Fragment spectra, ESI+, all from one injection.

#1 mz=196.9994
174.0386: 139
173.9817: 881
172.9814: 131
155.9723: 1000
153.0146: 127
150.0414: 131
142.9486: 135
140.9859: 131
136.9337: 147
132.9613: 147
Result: Reads as inorganic or metal-containing ion. Estimated probability 0.80. RT 4.6 min.

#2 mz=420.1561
418.2504: 102
413.1921: 117
367.1589: 99
365.1573: 117
300.1426: 399
299.1366: 1000 "C17H19N2O3+"
284.1111: 159 "C16H16N2O3+•"
187.1223: 96 "C12H15N2+"
173.1277: 165 "C8H17N2O2+"
86.0922: 105
Result: Ion formula probably C20H26N3O5S+. A better scan would help confirm this. Estimated probability 0.76. RT 4.6 min.

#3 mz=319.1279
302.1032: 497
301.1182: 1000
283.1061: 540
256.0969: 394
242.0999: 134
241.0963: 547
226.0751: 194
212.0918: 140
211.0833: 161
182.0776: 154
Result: Ion C16H19N2O5+, likely [M+H]+ of C16H18N2O5; structure open. RT 4.6 min.

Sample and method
Sample origin: Mus musculus
Acquired on: Bruker impact HD (Q-TOF)
Preparation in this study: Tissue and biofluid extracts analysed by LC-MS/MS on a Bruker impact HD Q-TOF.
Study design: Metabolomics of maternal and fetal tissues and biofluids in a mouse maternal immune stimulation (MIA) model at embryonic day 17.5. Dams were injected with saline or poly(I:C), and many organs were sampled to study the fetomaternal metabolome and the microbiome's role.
Sample: time: embryonic day 17.5
Data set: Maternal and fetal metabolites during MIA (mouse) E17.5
